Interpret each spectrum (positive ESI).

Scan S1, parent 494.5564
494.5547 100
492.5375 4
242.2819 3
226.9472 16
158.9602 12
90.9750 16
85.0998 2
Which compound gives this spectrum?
Likely inorganic or metal-containing ion. Confidence 0.80. Observed at 11.1 min.

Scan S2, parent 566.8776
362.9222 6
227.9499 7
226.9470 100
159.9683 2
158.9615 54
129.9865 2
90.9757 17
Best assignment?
Likely inorganic or metal-containing ion. Confidence 0.80. Observed at 11.1 min.

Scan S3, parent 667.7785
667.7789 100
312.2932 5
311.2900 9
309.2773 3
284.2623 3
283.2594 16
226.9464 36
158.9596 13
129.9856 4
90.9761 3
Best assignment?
Likely inorganic or metal-containing ion. Confidence 0.80. Observed at 11.2 min.

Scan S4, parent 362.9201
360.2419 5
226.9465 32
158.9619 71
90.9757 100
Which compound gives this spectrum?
Likely inorganic or metal-containing ion. Confidence 0.80. Observed at 11.2 min.

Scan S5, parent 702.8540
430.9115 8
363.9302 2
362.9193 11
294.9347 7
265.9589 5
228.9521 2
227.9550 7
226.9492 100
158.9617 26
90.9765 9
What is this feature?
Probably not a sample metabolite as such: salt cluster ion, C7H14O21P2Na9+. Confidence 0.82. Observed at 11.6 min.

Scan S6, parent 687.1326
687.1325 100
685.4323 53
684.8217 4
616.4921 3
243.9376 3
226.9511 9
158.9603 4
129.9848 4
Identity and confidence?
Likely inorganic or metal-containing ion. This scan alone may not settle the call. Confidence 0.78. Observed at 11.6 min.

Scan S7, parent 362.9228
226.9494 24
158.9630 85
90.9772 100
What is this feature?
Likely inorganic or metal-containing ion. Confidence 0.80. Observed at 11.8 min.

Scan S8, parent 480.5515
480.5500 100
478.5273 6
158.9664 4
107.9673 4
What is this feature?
Likely inorganic or metal-containing ion. Confidence 0.80. Observed at 12.1 min.

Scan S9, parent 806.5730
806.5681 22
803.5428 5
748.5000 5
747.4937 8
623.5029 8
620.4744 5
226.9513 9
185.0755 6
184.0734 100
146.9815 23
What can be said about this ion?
Ion C46H81NO8P+, likely [M+H]+ of C46H80NO8P; structure open. Class: Glycerophospholipids. This scan alone may not settle the call. Confidence 0.85. Observed at 12.2 min.

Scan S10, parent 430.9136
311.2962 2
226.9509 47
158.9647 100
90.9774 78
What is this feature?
Probably not a sample metabolite as such: salt cluster ion, C6H6O12Na7+. Confidence 0.84. Observed at 12.2 min.

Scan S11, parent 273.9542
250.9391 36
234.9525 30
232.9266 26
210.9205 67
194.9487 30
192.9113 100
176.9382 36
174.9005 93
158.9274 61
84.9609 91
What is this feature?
Likely inorganic or metal-containing ion. Confidence 0.80. Observed at 12.3 min.

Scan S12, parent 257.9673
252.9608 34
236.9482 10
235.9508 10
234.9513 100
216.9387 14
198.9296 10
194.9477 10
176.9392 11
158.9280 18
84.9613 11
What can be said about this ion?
Likely inorganic or metal-containing ion. Confidence 0.80. Observed at 12.4 min.

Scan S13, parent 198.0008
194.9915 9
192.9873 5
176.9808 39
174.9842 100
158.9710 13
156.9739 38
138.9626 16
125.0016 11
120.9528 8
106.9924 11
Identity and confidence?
Likely inorganic or metal-containing ion. Confidence 0.80. Observed at 12.5 min.

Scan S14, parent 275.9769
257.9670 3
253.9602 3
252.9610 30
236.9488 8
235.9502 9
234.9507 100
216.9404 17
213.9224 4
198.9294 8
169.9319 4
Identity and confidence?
Likely inorganic or metal-containing ion. Confidence 0.80. Observed at 12.5 min.

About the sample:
Sample origin: Mus musculus
MS platform: impact
Preparation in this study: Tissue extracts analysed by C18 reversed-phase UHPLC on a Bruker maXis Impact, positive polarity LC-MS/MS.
Sample metadata: method: C18 RP-UHPLC positive maXis Impact; treatment: GBS colonization; material: uterus
Keywords: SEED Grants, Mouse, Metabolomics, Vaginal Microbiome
